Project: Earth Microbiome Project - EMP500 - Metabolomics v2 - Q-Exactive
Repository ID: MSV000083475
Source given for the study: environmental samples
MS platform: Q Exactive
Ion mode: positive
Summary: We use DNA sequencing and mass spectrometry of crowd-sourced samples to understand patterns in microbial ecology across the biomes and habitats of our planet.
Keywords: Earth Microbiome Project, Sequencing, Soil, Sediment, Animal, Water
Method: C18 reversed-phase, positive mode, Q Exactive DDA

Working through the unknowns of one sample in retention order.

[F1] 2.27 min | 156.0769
strong (>30%): 110.071 [C5H8N3+ histidine immonium]
medium (5-30%): 72.938 95.060 [C5H7N2+] 113.964 114.967 131.974 132.976 156.076 [C6H10N3O2+ (precursor)]
weak (<5%): 90.947 126.091
Interpretation: [M+H]+ of C6H9N3O2, probably histidine, NC(Cc1c[nH]cn1)C(=O)O. Class: Carboxylic acids and derivatives. Estimated probability 0.88.
Ranked candidates for C6H9N3O2 [M+H]+: histidine, NC(Cc1c[nH]cn1)C(=O)O: 0.88; something else: 0.12

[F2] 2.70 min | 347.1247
strong (>30%): 301.119 [C16H17N2O4+] 347.123 [C17H19N2O6+ (precursor)]
medium (5-30%): 138.055 [C7H8NO2+] 164.071 [C9H10NO2+] 166.050 [C8H8NO3+] 182.081 [C9H12NO3+] 226.086 [C14H12NO2+] 241.098 [C14H13N2O2+] 287.104 319.128 [C16H19N2O5+]
Interpretation: Ion formula probably C17H19N2O6+. Estimated probability 0.57.
Ranked candidates for C17H18N2O6 [M+H]+: O=Cc1cc(CCC(=O)O)c(Cc2[nH]c(C=O)cc2CCC(=O)O)[nH]1: 0.13; something else: 0.87

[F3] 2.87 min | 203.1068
strong (>30%): 203.106 [C13H15O2+ (precursor)]
medium (5-30%): 147.060 157.100 [C12H13+] 173.864 175.075 [C11H11O2+] 185.096 [C13H13O+]
Interpretation: Ion C13H15O2+, likely [M+H]+ of C13H14O2; structure open. Estimated probability 0.72.

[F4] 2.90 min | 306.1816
strong (>30%): 289.154 [C16H21N2O3+] 306.181 [C16H24N3O3+ (precursor)]
medium (5-30%): 138.091 [C8H12NO+] 149.071 [C8H9N2O+] 167.082 [C8H11N2O2+] 169.098 [C8H13N2O2+] 181.096 [C9H13N2O2+] 261.159 [C15H21N2O2+] 271.144 [C16H19N2O2+]
weak (<5%): 276.273
Interpretation: Ion formula probably C16H24N3O3+. Estimated probability 0.86.

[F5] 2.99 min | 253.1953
strong (>30%): 253.195 [C19H25+ (precursor)]
medium (5-30%): 119.086 [C9H11+] 131.086 [C10H11+] 157.101 [C12H13+] 171.117 [C13H15+] 183.117 [C14H15+] 197.132 [C15H17+] 207.005 211.148 [C16H19+] 236.090
Interpretation: Ion formula probably C19H25+. Estimated probability 0.56.

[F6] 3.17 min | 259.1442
strong (>30%): 72.081 [C4H10N+] 86.096 [C5H12N+] 91.054 [C7H7+] 146.118 160.133 231.149 [C14H19N2O+]
medium (5-30%): 109.957 120.081 [C8H10N+] 189.102 [C11H13N2O+] 259.144 [C15H19N2O2+ (precursor)]
Interpretation: Ion formula probably C15H19N2O2+. This ion alone may not settle the call. Estimated probability 0.51.

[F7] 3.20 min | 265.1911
strong (>30%): 55.055 [C4H7+] 101.060 [C5H9O2+] 165.139 [C10H17N2+] 265.191 [C15H25N2O2+ (precursor)]
medium (5-30%): 83.049 [C5H7O+] 107.049 [C7H7O+] 121.101 [C9H13+] 133.065 [C9H9O+] 219.065 228.033
Interpretation: Ion formula probably C15H25N2O2+. Estimated probability 0.63.

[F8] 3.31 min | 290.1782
strong (>30%): 184.133 [C10H18NO2+]
medium (5-30%): 88.040 135.117 [C10H15+] 166.122 [C10H16NO+] 182.154 [C11H20NO+] 191.106 208.134 [C12H18NO2+] 228.195 [C13H26NO2+] 230.173 254.175 [C14H24NO3+]
Interpretation: Composition C14H28NO3S+; not identified further. A better scan would help confirm this. Estimated probability 0.94.

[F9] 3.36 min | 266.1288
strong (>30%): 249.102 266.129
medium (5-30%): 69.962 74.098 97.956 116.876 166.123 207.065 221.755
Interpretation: Ion formula probably C16H16N3O+.

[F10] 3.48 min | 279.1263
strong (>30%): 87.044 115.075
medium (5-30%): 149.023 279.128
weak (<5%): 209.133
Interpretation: Ranked ion formulas (unconfirmed): C12H23O5S+ 0.10. Low-mass fragments fit 115.075 C6H11O2+, 87.044 C4H7O2+.

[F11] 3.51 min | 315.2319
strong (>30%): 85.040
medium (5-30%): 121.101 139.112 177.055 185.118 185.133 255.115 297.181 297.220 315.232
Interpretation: Composition C21H31O2+; not identified further. A better scan would help confirm this. Some main peaks are unassigned, so the spectrum may be mixed.

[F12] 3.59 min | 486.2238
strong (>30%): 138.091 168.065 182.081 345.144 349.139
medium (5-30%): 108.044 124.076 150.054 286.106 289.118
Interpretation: Ranked ion formulas (unconfirmed): C25H32N3O7+ 0.22. Low-mass fragments fit 168.065 C8H10NO3+, 138.091 C8H12NO+, 124.076 C7H10NO+, 108.044 C6H6NO+.

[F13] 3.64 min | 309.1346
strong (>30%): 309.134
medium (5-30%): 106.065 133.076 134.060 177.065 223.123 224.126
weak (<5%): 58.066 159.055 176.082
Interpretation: Ranked ion formulas (unconfirmed): C17H17N4O2+ 0.59. The first would be C17H16N4O2 as [M+H]+. If C17H17N4O2+: fragment formulas: 223.123 C15H15N2+, 177.065 C9H9N2O2+, 176.082 C9H10N3O+, 159.055 C9H7N2O+, 134.060 C8H8NO+, 133.076 C8H9N2+, 106.065 C7H8N+, 58.066 C3H8N+.

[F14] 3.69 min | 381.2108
strong (>30%): 321.179 [C15H26N2NaO4+] 381.211 [C16H30N4NaO5+ (precursor)]
medium (5-30%): 76.873 83.022 84.081 [C5H10N+] 113.911 135.891 176.016 237.146 [C12H22NaO3+] 322.164
Interpretation: Ion formula probably C16H30N4NaO5+. Estimated probability 0.66.

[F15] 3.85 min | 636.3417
strong (>30%): 86.096 [C5H12N+] 136.076 [C8H10NO+] 183.149 [C10H19N2O+] 211.144 [C11H19N2O2+]
medium (5-30%): 249.159 [C14H21N2O2+] 313.122 324.228 [C17H30N3O3+]
weak (<5%): 69.070 [C5H9+] 84.081 [C5H10N+] 150.058 [C5H12NO2S+]
Interpretation: Ion formula probably C31H50N5O7S+. Estimated probability 0.66.
Ranked candidates for C31H49N5O7S [M+H]+: CCC(C)C(NC(=O)C(CC(C)C)NC(=O)C1CCCN1)C(=O)NC(Cc1ccc(O)cc1)C(=O)NC(CCSC)C(=O)O (in silico): 0.11; something else: 0.89

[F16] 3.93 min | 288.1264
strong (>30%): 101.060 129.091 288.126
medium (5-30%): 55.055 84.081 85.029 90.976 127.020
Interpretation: Ranked ion formulas (unconfirmed): C13H22NO4S+ 0.86. The first would be C13H21NO4S as [M+H]+. If C13H22NO4S+: main product ions: 129.091 C7H13O2+, 127.020 C6H7OS+, 101.060 C5H9O2+, 85.029 C4H5O2+, 84.081 C5H10N+, 55.055 C4H7+.

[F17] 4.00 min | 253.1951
strong (>30%): 253.195 [C19H25+ (precursor)]
medium (5-30%): 93.070 [C7H9+] 130.843 136.077 157.101 [C12H13+] 197.132 [C15H17+] 215.131
Interpretation: Ion formula probably C19H25+. Estimated probability 0.64.

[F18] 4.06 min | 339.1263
strong (>30%): 71.049 [C4H7O+] 91.054 [C7H7+] 97.065 [C6H9O+] 111.026 [C6H7S+] 117.070 [C9H9+] 137.042 [C8H9S+] 147.079 149.042 [C9H9S+] 161.042 [C10H9S+] 187.058 [C12H11S+]
Interpretation: Ion formula probably C17H23O5S+. A better scan would help confirm this. Estimated probability 0.74.

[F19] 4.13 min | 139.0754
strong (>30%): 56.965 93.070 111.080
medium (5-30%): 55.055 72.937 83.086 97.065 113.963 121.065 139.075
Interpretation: Composition C8H11O2+; not identified further.

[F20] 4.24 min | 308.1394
strong (>30%): 236.118 [C15H14N3+] 248.118 [C16H14N3+] 308.140 [C18H18N3O2+ (precursor)]
medium (5-30%): 73.988 183.122 193.965 248.076
Interpretation: Tentatively 3-[(6-methyl-4-phenyl-2-quinazolinyl)amino]propanoic acid, Cc1ccc2nc(NCCC(=O)O)nc(-c3ccccc3)c2c1 (C18H17N3O2, [M+H]+). Estimated probability 0.59.
Ranked candidates for C18H17N3O2 [M+H]+: 3-[(6-methyl-4-phenyl-2-quinazolinyl)amino]propanoic acid, Cc1ccc2nc(NCCC(=O)O)nc(-c3ccccc3)c2c1: 0.59; something else: 0.41

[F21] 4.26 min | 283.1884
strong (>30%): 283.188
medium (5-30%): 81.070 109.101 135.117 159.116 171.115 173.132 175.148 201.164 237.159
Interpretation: Low-mass fragments fit 81.070 C6H9+.

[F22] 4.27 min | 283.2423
strong (>30%): 283.242 [C21H31+ (precursor)]
medium (5-30%): 81.070 [C6H9+] 95.085 [C7H11+] 119.085 [C9H11+] 133.101 [C10H13+] 147.117 [C11H15+] 173.132 [C13H17+] 175.148 [C13H19+] 201.163 [C15H21+] 237.159
Interpretation: Composition C21H31+; not identified further. Estimated probability 0.95.
Ranked candidates for C21H34O2 [M+H-2H2O]+: C=CC1CCC2C3C(O)CC4CC(O)CCC4(C)C3CCC12C: 0.16; C=CC1CCC2C3CCC4CC(O)CCC4(C)C3CC(O)C12C: 0.09; something else: 0.75

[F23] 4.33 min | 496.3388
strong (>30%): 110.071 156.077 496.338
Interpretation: Low-mass fragments fit 156.077 C6H10N3O2+, 110.071 C5H8N3+.

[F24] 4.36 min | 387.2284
strong (>30%): 370.201 [C22H28NO4+]
medium (5-30%): 130.065 [C9H8N+] 144.081 [C10H10N+] 180.080 [C13H10N+] 188.071 [C11H10NO2+] 314.210 [C20H28NO2+] 326.211 [C21H28NO2+] 351.233 352.191 [C22H26NO3+] 369.242
Interpretation: Ion C22H31N2O4+, likely [M+H]+ of C22H30N2O4; structure open. Estimated probability 0.76.
Ranked candidates for C22H30N2O4 [M+H]+: CCOC(=O)CCCCCCCC1NC(C(=O)O)Cc2c1[nH]c1ccccc21 (in silico): 0.16; something else: 0.84

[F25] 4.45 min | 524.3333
strong (>30%): 134.045 [C4H8NO4+] 184.073 [C5H15NO4P+]
medium (5-30%): 74.024 [C2H4NO2+] 86.097 [C5H12N+] 88.039 [C3H6NO2+] 104.107 [C5H14NO+] 116.034 [C4H6NO3+] 355.263 [C24H35O2+]
weak (<5%): 506.324 [C25H49NO7P+]
Interpretation: Ion formula probably C25H51NO8P+. A better scan would help confirm this. Estimated probability 0.83.

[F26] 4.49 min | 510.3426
strong (>30%): 120.065 [C4H10NO3+]
medium (5-30%): 74.060 [C3H8NO+] 102.055 [C4H8NO2+]
weak (<5%): 51.957 77.952
Interpretation: Tentatively Thr-CA, CC(O)C(NC(=O)CCC(C)C1CCC2C3C(O)CC4CC(O)CCC4(C)C3CC(O)C12C)C(=O)O or a related isomer (C28H47NO7, [M+H]+). Class: Steroids and steroid derivatives. Estimated probability 0.61.

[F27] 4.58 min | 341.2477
strong (>30%): 341.248 [C23H33O2+ (precursor)]
medium (5-30%): 107.086 [C8H11+] 133.101 [C10H13+] 145.101 [C11H13+] 159.117 [C12H15+] 171.117 [C13H15+] 213.163 [C16H21+] 231.139 [C15H19O2+] 281.227 [C21H29+] 323.238
Interpretation: Ion C23H33O2+, likely [M+H-2H2O]+ of C23H36O4; structure open. Class: Steroids and steroid derivatives. Estimated probability 0.83.
Ranked candidates for C23H36O4 [M+H-2H2O]+: CC(CC(=O)O)C1CCC2C3C=CC4CC(O)CCC4(C)C3CC(O)C12C: 0.08; CC(CC(=O)O)C1C=CC2C3C(O)CC4CC(O)CCC4(C)C3CCC12C (in silico): 0.03; something else: 0.89

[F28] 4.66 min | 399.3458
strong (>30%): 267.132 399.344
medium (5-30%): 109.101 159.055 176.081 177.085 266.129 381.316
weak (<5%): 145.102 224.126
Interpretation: Low-mass fragments fit 159.055 C9H7N2O+, 145.102 C11H13+, 109.101 C8H13+.

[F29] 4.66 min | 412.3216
strong (>30%): 412.323 [C27H42NO2+ (precursor)]
medium (5-30%): 76.040 [C2H6NO2+] 158.080 227.143 [C16H19O+] 337.253 [C24H33O+]
weak (<5%): 58.029 [C2H4NO+] 59.990
Interpretation: Ion formula probably C27H42NO2+. Estimated probability 0.62.

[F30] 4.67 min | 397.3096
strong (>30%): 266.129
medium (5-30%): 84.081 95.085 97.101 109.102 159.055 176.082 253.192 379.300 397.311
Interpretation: Composition C27H41O2+; not identified further. A better scan would help confirm this.

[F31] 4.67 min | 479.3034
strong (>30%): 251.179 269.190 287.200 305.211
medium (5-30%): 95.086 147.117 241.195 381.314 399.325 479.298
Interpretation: Ranked ion formulas (unconfirmed): C27H44ClN2O3+ 0.08. Low-mass fragments fit 147.117 C11H15+, 95.086 C7H11+.

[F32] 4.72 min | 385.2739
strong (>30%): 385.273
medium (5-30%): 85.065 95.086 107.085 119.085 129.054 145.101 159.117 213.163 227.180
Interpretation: Low-mass fragments fit 159.117 C12H15+, 145.101 C11H13+, 129.054 C6H9O3+, 119.085 C9H11+, 107.085 C8H11+, 95.086 C7H11+, 85.065 C5H9O+.

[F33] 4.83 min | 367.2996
strong (>30%): 349.290 367.300 [C26H39O+ (precursor)]
medium (5-30%): 95.086 [C7H11+] 107.085 [C8H11+] 159.117 [C12H15+] 197.132 [C15H17+] 199.148 [C15H19+] 253.196 [C19H25+] 282.185 323.275
Interpretation: Composition C26H39O+; not identified further. Class: Steroids and steroid derivatives. Estimated probability 0.97.

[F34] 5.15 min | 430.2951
strong (>30%): 76.039 [C2H6NO2+] 337.252 [C24H33O+] 355.263 [C24H35O2+] 412.282 430.295 [C26H40NO4+ (precursor)]
medium (5-30%): 58.066 [C3H8N+] 158.081 [C7H12NO3+] 213.164 [C16H21+] 227.180 [C17H23+] 319.242 [C24H31+]
Interpretation: Tentatively glycocholic acid, CC(CCC(=O)NCC(=O)O)C1CCC2C3C(O)CC4CC(O)CCC4(C)C3CC(O)C12C or a related isomer (C26H43NO6, [M+H-2H2O]+). Class: Steroids and steroid derivatives. Estimated probability 0.68.
Ranked candidates for C26H43NO6 [M+H-2H2O]+: glycocholic acid, CC(CCC(=O)NCC(=O)O)C1CCC2C3C(O)CC4CC(O)CCC4(C)C3CC(O)C12C: 0.14; CC(CCC(=O)NCC(=O)O)C1CCC2C3(O)CCC4CC(O)CCC4(C)C3CC(O)C12C: 0.06; something else: 0.80
